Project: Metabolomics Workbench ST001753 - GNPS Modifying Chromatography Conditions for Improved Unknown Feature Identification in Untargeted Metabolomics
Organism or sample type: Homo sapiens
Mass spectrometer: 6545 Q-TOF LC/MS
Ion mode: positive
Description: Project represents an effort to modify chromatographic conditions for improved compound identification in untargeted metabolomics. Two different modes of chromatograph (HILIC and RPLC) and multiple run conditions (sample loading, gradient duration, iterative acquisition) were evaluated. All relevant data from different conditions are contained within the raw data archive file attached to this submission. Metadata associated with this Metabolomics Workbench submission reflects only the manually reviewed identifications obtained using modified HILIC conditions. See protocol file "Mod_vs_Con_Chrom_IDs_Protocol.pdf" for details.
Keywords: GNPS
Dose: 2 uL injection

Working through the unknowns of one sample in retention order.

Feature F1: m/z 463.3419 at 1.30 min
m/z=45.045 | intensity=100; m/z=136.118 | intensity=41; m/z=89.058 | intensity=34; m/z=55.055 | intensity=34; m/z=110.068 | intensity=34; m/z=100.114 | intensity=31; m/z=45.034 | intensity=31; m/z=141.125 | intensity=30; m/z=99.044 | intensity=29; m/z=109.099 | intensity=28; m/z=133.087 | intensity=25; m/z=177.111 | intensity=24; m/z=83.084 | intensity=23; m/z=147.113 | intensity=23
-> Fragments with one fitting formula: 55.055 C4H7+, 45.034 C2H5O+. Formula: undetermined. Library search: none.

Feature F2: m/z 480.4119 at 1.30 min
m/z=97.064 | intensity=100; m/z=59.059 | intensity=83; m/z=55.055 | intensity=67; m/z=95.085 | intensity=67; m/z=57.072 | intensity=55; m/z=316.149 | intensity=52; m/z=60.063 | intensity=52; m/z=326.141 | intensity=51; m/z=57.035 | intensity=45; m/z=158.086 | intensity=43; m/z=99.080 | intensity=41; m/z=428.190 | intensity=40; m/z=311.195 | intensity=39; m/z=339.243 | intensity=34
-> Fragments with one fitting formula: 59.059 C2H7N2+, 55.055 C4H7+. Formula: undetermined. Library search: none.

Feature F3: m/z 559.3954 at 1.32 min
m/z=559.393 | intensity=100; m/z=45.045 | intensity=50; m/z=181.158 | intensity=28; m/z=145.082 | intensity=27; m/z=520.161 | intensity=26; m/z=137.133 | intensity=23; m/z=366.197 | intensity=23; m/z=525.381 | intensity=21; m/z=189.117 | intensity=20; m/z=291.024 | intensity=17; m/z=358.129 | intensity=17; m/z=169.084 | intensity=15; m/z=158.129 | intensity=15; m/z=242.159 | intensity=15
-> Fragments with one fitting formula: 137.133 C10H17+. Formula: undetermined. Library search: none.

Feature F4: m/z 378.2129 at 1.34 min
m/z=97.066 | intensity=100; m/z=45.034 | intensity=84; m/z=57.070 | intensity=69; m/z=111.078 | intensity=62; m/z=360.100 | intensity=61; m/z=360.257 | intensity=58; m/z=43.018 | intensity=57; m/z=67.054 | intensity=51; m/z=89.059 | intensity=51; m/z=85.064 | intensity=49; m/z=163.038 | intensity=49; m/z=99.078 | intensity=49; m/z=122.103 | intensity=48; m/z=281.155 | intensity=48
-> Tentative composition C17H32NO8+. This spectrum alone may not be enough to confirm it.

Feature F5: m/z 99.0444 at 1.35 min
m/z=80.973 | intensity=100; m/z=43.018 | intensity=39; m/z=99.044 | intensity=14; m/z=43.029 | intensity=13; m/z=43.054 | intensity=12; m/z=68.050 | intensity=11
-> Tentative composition C5H7O2+. Some main peaks are unassigned, so the spectrum may be mixed.

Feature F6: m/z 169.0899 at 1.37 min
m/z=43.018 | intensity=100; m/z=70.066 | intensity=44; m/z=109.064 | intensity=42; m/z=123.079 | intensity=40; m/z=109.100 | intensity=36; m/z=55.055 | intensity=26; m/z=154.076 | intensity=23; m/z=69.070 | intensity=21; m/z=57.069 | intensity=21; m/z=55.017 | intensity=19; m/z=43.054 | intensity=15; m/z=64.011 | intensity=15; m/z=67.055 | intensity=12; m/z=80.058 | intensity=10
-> Formula: undetermined. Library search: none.

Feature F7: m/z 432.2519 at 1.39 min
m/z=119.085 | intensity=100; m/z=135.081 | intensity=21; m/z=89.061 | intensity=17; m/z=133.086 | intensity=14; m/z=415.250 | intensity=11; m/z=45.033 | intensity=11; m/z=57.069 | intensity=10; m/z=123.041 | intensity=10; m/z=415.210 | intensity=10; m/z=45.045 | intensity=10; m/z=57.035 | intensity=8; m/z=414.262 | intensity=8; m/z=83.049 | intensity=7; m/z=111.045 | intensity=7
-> Tentative composition C23H39KNO4+. (p = 0.57).
Fragment ions: 45.033 C2H5O+; 57.069 C4H9+; 83.049 C5H7O+; 119.085 C9H11+; 135.081 C9H11O+; 415.250 C23H38KNO3+•

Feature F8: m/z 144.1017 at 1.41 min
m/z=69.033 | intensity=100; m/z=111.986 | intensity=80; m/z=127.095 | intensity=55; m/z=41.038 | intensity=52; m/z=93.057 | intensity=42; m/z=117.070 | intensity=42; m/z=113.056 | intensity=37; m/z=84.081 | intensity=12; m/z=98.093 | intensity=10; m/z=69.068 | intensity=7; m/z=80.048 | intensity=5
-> Tentative composition C7H14NO2+.
